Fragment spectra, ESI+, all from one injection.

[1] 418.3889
385.9872 999
387.9845 896
312.3260 883 C20H42NO+ loss of C4H10O3
418.3894 710 C24H52NO4+ precursor
74.0970 656 C4H12N+
71.0862 410 C5H11+
149.0234 361
57.0706 339 C4H9+
88.0762 238 C4H10NO+
85.1017 221 C6H13+
313.3291 193
102.0916 172 C5H12NO+
386.9966 160
90.9770 140
70.0657 107 C4H8N+
341.2662 107
80.9483 102
351.0179 70
400.3780 70
81.0704 69 C6H9+
158.9641 64
224.8640 59
353.0163 54
312.3666 51
109.1013 49 C8H13+
72.0891 40
93.0703 39
118.8377 38
Result: Best ion formula, uncertain: C24H52NO4+. Estimated probability 0.64. Retention 9.1 min.

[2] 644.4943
89.0601 999 C4H9O2+
57.0705 343 C4H9+
133.0859 330 C6H13O3+
71.0861 268 C5H11+
85.1017 191 C6H13+
73.0653 93 C4H9O+
87.0445 84 C4H7O2+
177.1119 79 C8H17O4+
117.0912 54 C6H13O2+
74.0970 47
90.0634 46
99.1173 35
97.1013 30
69.0704 30
134.0891 27
169.1955 22
Result: Tentatively CCCCCCCCCCCCOCCOCCOCCOCCOCCOCCOCCOCCOCCOCCO or a related isomer (C32H66O11, [M+NH4]+). Likely class: Organooxygen compounds. Estimated probability 0.54. Retention 9.2 min.
Candidates for C32H66O11 [M+NH4]+, with the chance of each: CCCCCCCCCCCCOCCOCCOCCOCCOCCOCCOCCOCCOCCOCCO (54%); other (46%)

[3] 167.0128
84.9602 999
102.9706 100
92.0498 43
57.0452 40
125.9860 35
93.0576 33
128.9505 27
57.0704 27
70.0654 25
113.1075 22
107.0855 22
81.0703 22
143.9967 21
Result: Probably not a sample metabolite as such: calcium adduct ion, CaC5H7N2O2+. Estimated probability 0.76. Retention 9.1 min.

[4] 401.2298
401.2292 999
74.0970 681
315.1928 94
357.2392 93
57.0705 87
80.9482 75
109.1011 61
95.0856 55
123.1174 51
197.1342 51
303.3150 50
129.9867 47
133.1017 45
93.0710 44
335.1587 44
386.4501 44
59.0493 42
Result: Best ion formula, uncertain: C22H34NaO5+. Another ion of the same compound would help confirm this. Retention 9.2 min.

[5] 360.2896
74.0970 999 C4H12N+
90.9770 203
57.0705 121 C4H9+
158.9645 88
95.0857 56 C7H11+
105.0705 46 C8H9+
75.1003 44
109.1012 41 C8H13+
283.2050 39
81.0702 35
147.0792 34
185.1322 32
93.0700 32
131.9946 29
Result: Best ion formula, uncertain: C23H38NO2+. A better scan would help confirm this. Estimated probability 0.78. Retention 9.1 min.

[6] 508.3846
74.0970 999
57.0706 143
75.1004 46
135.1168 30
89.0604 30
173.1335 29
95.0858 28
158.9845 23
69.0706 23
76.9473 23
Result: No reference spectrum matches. Formula candidates: C26H54NO8+ 0.62. Low-mass fragments fit 74.0970 C4H12N+. Retention 9.1 min.

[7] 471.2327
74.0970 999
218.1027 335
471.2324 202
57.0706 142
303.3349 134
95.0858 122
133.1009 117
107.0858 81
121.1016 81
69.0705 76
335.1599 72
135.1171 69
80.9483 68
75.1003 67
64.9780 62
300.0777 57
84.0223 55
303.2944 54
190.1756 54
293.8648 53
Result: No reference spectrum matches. No formula scored well. Low-mass fragments fit 135.1171 C10H15+, 121.1016 C9H13+, 107.0858 C8H11+, 95.0858 C7H11+, 74.0970 C4H12N+, 69.0705 C5H9+. Retention 9.2 min.

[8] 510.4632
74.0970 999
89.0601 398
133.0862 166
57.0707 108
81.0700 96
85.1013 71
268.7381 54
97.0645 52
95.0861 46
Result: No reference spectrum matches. No formula scored well. Low-mass fragments fit 133.0862 C6H13O3+, 89.0601 C4H9O2+, 85.1013 C6H13+, 81.0700 C6H9+, 74.0970 C4H12N+. Retention 9.2 min.

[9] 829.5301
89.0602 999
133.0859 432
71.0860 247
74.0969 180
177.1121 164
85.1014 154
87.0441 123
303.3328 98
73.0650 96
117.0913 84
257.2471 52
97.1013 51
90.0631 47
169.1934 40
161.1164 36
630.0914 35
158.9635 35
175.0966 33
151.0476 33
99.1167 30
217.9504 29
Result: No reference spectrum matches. No formula scored well. Low-mass fragments fit 133.0859 C6H13O3+, 117.0913 C6H13O2+, 97.1013 C7H13+, 89.0602 C4H9O2+, 87.0441 C4H7O2+, 85.1014 C6H13+, 74.0969 C4H12N+, 73.0650 C4H9O+, 71.0860 C5H11+. Retention 9.2 min.

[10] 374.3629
374.3627 999 C22H48NO3+ precursor
312.3255 627
74.0970 272 C4H12N+
88.0762 231 C4H10NO+
313.3289 162
102.0916 161 C5H12NO+
57.0705 103 C4H9+
70.0657 80 C4H8N+
109.1016 32 C8H13+
71.0859 30 C5H11+
75.1002 27
356.3519 27
119.0857 26 C9H11+
299.2025 25
135.1171 25
124.8885 22
216.7574 21
128.9700 21
90.9771 20
281.7994 20
109.0657 19
Result: Composition C22H48NO3+; not identified further. Estimated probability 1.00. Retention 9.1 min.

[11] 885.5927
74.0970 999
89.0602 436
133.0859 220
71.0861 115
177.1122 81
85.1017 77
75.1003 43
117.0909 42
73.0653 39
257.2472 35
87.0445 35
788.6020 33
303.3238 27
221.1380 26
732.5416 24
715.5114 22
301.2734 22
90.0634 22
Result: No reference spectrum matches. No formula scored well. Low-mass fragments fit 133.0859 C6H13O3+, 89.0602 C4H9O2+, 85.1017 C6H13+, 74.0970 C4H12N+, 71.0861 C5H11+. Retention 9.2 min.

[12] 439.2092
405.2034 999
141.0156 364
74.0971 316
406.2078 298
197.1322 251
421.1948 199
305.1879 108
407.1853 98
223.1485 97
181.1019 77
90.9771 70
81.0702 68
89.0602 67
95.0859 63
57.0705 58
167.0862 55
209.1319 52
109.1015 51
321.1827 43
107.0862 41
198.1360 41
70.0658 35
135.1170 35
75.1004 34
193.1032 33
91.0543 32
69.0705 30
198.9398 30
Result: Best ion formula, uncertain: C24H32NaO6+. Retention 9.1 min.

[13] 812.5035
89.0602 999 C4H9O2+
133.0860 416 C6H13O3+
57.0706 303 C4H9+
71.0862 263 C5H11+
85.1017 180 C6H13+
177.1122 135 C8H17O4+
73.0654 106 C4H9O+
87.0445 100 C4H7O2+
117.0913 76 C6H13O2+
90.0636 51
99.1170 36
169.1947 32
69.0704 29
107.0705 28
74.0970 27
134.0893 26
131.0705 26
257.2463 25
97.1013 24
221.1374 23
213.2212 23
111.1168 23
113.1329 22
Result: Tentatively CCCCCCCCCCCCOCCOCCOCCOCCOCCOCCOCCOCCOCCOCCOCCOCCOS(=O)(=O)O or a related isomer (C36H74O16S, [M+NH4]+). Estimated probability 0.53. Retention 9.2 min.
Candidates for C36H74O16S [M+NH4]+, with the chance of each: CCCCCCCCCCCCOCCOCCOCCOCCOCCOCCOCCOCCOCCOCCOCCOCCOS(=O)(=O)O (53%); other (47%)

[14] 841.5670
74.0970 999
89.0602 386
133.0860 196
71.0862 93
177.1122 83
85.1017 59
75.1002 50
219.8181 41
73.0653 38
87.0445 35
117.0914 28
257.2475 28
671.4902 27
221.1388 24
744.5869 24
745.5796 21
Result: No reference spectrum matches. No formula scored well. Low-mass fragments fit 133.0860 C6H13O3+, 89.0602 C4H9O2+, 85.1017 C6H13+, 74.0970 C4H12N+, 71.0862 C5H11+. Retention 9.2 min.

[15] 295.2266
97.0651 999 C6H9O+ loss of C12H22O2
55.0185 504 C3H3O+
147.1168 257 C11H15+ loss of C7H16O3
81.0704 154 C6H9+
69.0704 151 C5H9+
277.2158 122
95.0859 121 C7H11+
165.1273 115 C11H17O+ loss of C7H14O2
67.0548 99 C5H7+
93.0703 96 C7H9+
121.1013 82 C9H13+ loss of C9H18O3
91.0547 79 C7H7+
119.0857 79 C9H11+ loss of C9H20O3
105.0702 78 C8H9+ loss of C10H22O3
107.0857 77 C8H11+ loss of C10H20O3
79.0547 76 C6H7+
98.0684 75
151.1116 69 C10H15O+ loss of C8H16O2
135.1169 66 C10H15+ loss of C8H16O3
163.1116 65 C11H15O+ loss of C7H16O2
125.0961 63 C8H13O+ loss of C10H18O2
161.1325 50 C12H17+ loss of C6H14O3
109.1014 44 C8H13+ loss of C10H18O3
133.1014 41 C10H13+ loss of C8H18O3
83.0860 41 C6H11+
83.0496 40
249.2210 40
55.0549 37
148.1199 37
259.2053 34
149.1323 30
123.0807 28
145.1011 26
278.2202 24
241.1944 23
111.0806 23
Result: Ion C18H31O3+, likely [M+H]+ of C18H30O3; structure open. Estimated probability 0.74. Retention 9.2 min.

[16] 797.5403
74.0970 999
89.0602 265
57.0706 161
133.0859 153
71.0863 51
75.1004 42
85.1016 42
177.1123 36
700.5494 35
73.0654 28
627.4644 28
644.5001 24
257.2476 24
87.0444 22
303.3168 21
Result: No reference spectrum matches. No formula scored well. Low-mass fragments fit 133.0859 C6H13O3+, 89.0602 C4H9O2+, 74.0970 C4H12N+. Retention 9.2 min.

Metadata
Source given for the study: environmental samples
Instrument: Q Exactive HF
Preparation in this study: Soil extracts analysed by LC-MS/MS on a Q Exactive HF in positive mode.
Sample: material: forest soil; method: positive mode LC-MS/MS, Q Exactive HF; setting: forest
Title: Tuebingen Forest Soil Meta-Metabolome
